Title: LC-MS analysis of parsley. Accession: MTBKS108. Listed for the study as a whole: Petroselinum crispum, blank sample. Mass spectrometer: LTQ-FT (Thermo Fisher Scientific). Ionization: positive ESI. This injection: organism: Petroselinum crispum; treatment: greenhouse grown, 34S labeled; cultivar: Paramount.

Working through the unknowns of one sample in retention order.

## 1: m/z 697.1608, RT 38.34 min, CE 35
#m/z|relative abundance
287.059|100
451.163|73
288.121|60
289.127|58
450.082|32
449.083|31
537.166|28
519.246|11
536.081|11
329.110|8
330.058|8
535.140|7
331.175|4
Ion formula C30H33O19+; adduct and structure open. This scan alone may not settle the call.

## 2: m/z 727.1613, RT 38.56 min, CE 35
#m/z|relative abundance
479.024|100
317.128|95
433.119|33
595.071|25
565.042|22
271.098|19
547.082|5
Formula candidates: C33H31N2O17+ 0.24. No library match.

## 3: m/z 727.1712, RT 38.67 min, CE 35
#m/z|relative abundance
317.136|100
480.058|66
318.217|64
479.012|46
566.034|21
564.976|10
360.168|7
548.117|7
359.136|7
No formula scored well. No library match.

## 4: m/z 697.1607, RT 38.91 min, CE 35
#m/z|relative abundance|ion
449.049|100|
287.108|88|C20H15O2+
535.037|20|C22H15O16+ loss of C8H18O3
517.206|9|
665.306|9|
Ion formula probably C30H33O19+. This scan alone may not settle the call. (p = 0.80)

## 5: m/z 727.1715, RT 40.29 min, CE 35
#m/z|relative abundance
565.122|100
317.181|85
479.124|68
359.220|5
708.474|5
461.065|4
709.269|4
Ion formula probably C31H35O20+.

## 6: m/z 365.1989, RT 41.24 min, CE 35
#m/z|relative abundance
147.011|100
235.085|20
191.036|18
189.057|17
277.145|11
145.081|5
Formula candidates: C17H33O6S+ 0.13. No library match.

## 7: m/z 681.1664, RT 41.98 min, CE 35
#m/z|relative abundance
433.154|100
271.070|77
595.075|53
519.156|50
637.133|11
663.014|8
Ion formula probably C30H33O18+. This scan alone may not settle the call.

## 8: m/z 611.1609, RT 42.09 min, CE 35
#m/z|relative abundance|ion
287.062|100|C8H15O11+
449.075|35|
431.158|5|
Ion formula probably C27H31O16+. (p = 0.63).
Chance of each structure for C27H30O16 [M+H]+: RUTIN, CC1OC(OCC2OC(Oc3c(-c4ccc(O)c(O)c4)oc4cc(O)cc(O)c4c3=O)C(O)C(O)C2O)C(O)C(O)C1O (0.13); Cyanidin-3,5-di-O-glucoside, [O-]c1cc(-c2[o+]c3cc(O)cc(OC4OC(CO)C(O)C(O)C4O)c3cc2OC2OC(CO)C(O)C(O)C2O)ccc1O (0.03); other (0.84)

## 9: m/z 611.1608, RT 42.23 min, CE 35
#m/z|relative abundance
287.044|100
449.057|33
Ion formula C27H31O16+; adduct and structure open. This scan alone may not settle the call. Some main peaks are unassigned, so the spectrum may be mixed.

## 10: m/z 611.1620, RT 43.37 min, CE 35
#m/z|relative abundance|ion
317.118|100|C21H17O3+
479.095|27|
Ion formula probably C27H31O16+. This scan alone may not settle the call. (p = 0.77)

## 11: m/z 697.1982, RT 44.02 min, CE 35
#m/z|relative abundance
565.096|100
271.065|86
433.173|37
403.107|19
Formula candidates: C32H33N4O14+ 0.10. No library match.

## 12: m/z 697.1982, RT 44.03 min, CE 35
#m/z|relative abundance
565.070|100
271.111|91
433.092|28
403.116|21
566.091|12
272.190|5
Formula candidates: C23H43N2O18P2+ 0.12. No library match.

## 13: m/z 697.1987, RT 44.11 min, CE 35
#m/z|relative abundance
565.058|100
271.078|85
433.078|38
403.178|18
Formula candidates: C32H33N4O14+ 0.10. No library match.

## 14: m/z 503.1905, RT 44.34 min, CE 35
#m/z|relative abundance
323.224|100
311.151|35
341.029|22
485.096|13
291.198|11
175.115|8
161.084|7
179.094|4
No formula scored well. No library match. The spectrum may be mixed.

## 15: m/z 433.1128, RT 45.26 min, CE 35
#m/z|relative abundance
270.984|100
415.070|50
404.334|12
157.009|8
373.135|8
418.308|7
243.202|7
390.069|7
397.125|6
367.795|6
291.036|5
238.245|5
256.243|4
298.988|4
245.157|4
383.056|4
Ion formula probably C21H21O10+. This scan alone may not settle the call. Some main peaks are unassigned, so the spectrum may be mixed.
